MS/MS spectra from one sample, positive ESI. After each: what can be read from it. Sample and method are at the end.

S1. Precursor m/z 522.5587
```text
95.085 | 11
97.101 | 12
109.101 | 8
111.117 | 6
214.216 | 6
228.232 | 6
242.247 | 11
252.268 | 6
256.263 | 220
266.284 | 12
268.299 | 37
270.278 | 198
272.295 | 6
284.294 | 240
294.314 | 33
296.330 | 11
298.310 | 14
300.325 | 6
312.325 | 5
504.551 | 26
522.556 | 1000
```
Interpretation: [M+H]+ of C35H71NO; a weak lead is N-heptadecyloctadecanamide, CCCCCCCCCCCCCCCCCNC(=O)CCCCCCCCCCCCCCCCC or something close to it. Estimated probability 0.51. It comes off at 64.7 min.
Chance of each structure for C35H71NO [M+H]+: 0.23 N-heptadecyloctadecanamide, CCCCCCCCCCCCCCCCCNC(=O)CCCCCCCCCCCCCCCCC; 0.13 CCCCCCCCCCCCCCCCCCCNC(=O)CCCCCCCCCCCCCCC (in silico); 0.03 N-octadecylheptadecanamide, CCCCCCCCCCCCCCCCCCNC(=O)CCCCCCCCCCCCCCCC; 0.61 something else
Peak assignments: m/z 522.556 C35H72NO+ (precursor); m/z 504.551 C35H70N+ loss of H2O; m/z 298.310 C19H40NO+; m/z 296.330 C20H42N+; m/z 294.314 C20H40N+; m/z 284.294 C18H38NO+; m/z 270.278 C17H36NO+; m/z 268.299 C18H38N+; m/z 266.284 C18H36N+; m/z 256.263 C16H34NO+; m/z 242.247 C15H32NO+; m/z 97.101 C7H13+; m/z 95.085 C7H11+

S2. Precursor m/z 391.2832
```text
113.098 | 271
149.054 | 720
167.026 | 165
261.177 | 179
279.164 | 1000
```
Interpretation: Likely formula C24H38O4 ([M+H]+, ion C24H39O4+). Some main peaks are unassigned, so the spectrum may be mixed. It comes off at 64.7 min.

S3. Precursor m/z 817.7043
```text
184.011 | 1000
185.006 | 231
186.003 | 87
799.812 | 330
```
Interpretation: Tentative composition C47H96N2O6P+. The selected precursor is its M+2 isotope peak. It comes off at 64.8 min.

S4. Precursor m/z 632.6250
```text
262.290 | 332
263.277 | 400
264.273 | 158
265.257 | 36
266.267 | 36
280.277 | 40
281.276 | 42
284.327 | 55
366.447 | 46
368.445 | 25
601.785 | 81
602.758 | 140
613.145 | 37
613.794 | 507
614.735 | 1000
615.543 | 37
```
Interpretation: Likely inorganic or metal-containing ion. A better scan would help confirm this. Estimated probability 0.67. It comes off at 64.8 min.

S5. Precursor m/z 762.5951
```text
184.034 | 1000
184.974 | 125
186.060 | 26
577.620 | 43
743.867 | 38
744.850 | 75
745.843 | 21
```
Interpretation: Tentative composition C42H85NO8P+. It comes off at 64.9 min.

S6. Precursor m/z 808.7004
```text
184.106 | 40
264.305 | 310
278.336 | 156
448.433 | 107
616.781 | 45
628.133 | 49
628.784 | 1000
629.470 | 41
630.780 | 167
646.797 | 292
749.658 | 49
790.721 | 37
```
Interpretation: Tentative composition C49H94NO7+. A better scan would help confirm this. Some main peaks are unassigned, so the spectrum may be mixed. It comes off at 64.9 min.

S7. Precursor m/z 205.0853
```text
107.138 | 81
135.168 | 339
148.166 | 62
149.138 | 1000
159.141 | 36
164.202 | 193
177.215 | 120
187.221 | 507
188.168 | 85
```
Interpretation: Tentative composition C12H13O3+. A better scan would help confirm this. Some main peaks are unassigned, so the spectrum may be mixed. It comes off at 64.9 min.

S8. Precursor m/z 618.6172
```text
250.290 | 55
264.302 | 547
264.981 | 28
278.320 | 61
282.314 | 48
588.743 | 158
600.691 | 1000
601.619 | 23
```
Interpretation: The ion is C41H80NO2+. A better scan would help confirm this. Some main peaks are unassigned, so the spectrum may be mixed. It comes off at 65.0 min.

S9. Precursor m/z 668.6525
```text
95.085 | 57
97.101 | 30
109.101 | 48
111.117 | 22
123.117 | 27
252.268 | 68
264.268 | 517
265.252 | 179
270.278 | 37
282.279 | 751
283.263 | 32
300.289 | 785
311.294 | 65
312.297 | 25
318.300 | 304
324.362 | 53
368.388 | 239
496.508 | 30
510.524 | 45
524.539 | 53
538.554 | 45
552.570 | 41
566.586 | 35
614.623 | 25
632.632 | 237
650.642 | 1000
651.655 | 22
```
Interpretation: Likely the lipid Cer 42:0;O3 (C42H85NO4, [M+H]+). Estimated probability 0.71. It comes off at 65.0 min.
Peak assignments: m/z 650.642 C42H84NO3+ loss of H2O; m/z 632.632 C42H82NO2+ loss of 2 H2O; m/z 552.570 C36H74NO2+ loss of C6H12O2; m/z 538.554 C35H72NO2+ loss of C7H14O2; m/z 524.539 C34H70NO2+ loss of C8H16O2; m/z 510.524 C33H68NO2+ loss of C9H18O2; m/z 368.388 C24H50NO+; m/z 324.362 C22H46N+; m/z 318.300 C18H40NO3+; m/z 311.294 C20H39O2+; m/z 300.289 C18H38NO2+; m/z 282.279 C18H36NO+; m/z 265.252 C18H33O+; m/z 264.268 C18H34N+; m/z 252.268 C17H34N+; m/z 109.101 C8H13+; m/z 95.085 C7H11+

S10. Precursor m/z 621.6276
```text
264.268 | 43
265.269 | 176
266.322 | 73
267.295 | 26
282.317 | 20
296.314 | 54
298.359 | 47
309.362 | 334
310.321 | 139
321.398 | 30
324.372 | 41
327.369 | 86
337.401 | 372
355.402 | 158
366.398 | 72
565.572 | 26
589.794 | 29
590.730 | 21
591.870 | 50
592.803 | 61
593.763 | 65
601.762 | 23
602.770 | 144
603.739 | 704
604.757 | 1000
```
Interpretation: Tentative composition C40H81N2O2+. A better scan would help confirm this. It comes off at 65.0 min.

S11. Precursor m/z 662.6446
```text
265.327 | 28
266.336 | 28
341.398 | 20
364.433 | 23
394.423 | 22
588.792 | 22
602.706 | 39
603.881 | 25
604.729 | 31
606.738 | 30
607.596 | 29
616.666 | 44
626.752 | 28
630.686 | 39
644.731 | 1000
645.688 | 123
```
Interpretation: The ion is C43H84NO3+. A better scan would help confirm this. It comes off at 65.0 min.

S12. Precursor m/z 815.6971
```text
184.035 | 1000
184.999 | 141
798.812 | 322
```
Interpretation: Tentative composition C47H96N2O6P+. It comes off at 65.1 min.

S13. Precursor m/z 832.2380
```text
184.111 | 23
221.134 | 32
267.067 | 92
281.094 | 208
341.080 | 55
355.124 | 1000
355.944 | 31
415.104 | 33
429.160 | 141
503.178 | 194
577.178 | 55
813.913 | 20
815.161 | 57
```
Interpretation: Likely siloxane background ion. A better scan would help confirm this. Estimated probability 0.93. It comes off at 65.1 min.

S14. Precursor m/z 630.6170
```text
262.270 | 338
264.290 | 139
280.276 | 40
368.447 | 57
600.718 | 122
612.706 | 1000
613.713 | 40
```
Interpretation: The ion is C42H80NO2+. A better scan would help confirm this. Some main peaks are unassigned, so the spectrum may be mixed. It comes off at 65.2 min.

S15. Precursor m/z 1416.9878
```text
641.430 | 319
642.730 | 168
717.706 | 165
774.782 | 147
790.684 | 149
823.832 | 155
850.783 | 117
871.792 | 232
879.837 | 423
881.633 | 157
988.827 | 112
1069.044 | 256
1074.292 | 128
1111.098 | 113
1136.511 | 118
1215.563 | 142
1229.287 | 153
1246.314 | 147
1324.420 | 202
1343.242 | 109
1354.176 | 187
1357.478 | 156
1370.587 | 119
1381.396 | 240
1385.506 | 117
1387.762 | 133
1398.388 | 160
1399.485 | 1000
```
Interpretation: Tentative composition C77H144NO17P2+. A better scan would help confirm this. Some main peaks are unassigned, so the spectrum may be mixed. It comes off at 65.2 min.

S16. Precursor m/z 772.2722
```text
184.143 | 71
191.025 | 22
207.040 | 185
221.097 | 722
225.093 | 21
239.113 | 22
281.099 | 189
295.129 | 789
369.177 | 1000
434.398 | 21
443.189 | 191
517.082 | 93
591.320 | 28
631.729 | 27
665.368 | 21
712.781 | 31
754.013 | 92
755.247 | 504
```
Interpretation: Likely siloxane background ion. A better scan would help confirm this. Estimated probability 0.93. It comes off at 65.3 min.

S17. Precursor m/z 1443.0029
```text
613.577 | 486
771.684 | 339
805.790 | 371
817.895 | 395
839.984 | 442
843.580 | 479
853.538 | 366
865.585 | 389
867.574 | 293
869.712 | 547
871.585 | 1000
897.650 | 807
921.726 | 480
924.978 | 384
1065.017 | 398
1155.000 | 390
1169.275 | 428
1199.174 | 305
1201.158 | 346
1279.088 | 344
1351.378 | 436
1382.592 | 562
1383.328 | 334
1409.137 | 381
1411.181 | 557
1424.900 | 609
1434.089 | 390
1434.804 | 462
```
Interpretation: Tentative composition C79H146NO17P2+. A better scan would help confirm this. Some main peaks are unassigned, so the spectrum may be mixed. It comes off at 65.3 min.

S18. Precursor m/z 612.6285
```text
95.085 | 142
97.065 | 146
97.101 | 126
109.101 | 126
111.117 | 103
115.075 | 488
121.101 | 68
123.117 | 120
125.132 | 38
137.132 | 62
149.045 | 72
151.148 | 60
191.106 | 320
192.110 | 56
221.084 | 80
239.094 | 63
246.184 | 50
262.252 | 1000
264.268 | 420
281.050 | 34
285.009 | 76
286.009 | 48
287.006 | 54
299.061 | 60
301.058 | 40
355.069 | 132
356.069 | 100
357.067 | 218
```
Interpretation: By mass alone: 151.148 C11H19+, 137.132 C10H17+, 123.117 C9H15+, 121.101 C9H13+, 111.117 C8H15+, 109.101 C8H13+, 97.101 C7H13+, 95.085 C7H11+. Tentative formulas, best first: C39H82NO3+ (score 0.19, explains 76%). It comes off at 65.3 min.

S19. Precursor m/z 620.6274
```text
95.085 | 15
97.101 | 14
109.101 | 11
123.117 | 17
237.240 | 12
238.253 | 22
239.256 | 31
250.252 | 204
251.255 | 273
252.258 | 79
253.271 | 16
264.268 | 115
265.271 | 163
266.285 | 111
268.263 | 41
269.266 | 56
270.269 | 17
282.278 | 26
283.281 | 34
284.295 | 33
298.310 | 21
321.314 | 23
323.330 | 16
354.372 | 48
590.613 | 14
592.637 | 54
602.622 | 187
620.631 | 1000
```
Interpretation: Tentative composition C41H82NO2+. A better scan would help confirm this. Estimated probability 0.55. It comes off at 65.3 min.
Peak assignments: m/z 620.631 C41H82NO2+ (precursor); m/z 602.622 C41H80NO+ loss of H2O; m/z 592.637 C40H82NO+ loss of CO; m/z 354.372 C23H48NO+; m/z 323.330 C22H43O+; m/z 321.314 C22H41O+; m/z 298.310 C19H40NO+; m/z 284.295 C18H38NO+; m/z 282.278 C18H36NO+; m/z 268.263 C17H34NO+; m/z 266.285 C18H36N+; m/z 264.268 C18H34N+; m/z 250.252 C17H32N+; m/z 238.253 C16H32N+; m/z 123.117 C9H15+; m/z 109.101 C8H13+; m/z 97.101 C7H13+; m/z 95.085 C7H11+

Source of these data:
Organism: Homo sapiens
Mass spectrometer: LTQ Orbitrap Velos
Run details: material: primary lung fibroblasts; method: lipidomics LC-MS/MS, HSST3 column, positive mode; treatment: icMERS-CoV infection; time: 36 h
Dataset: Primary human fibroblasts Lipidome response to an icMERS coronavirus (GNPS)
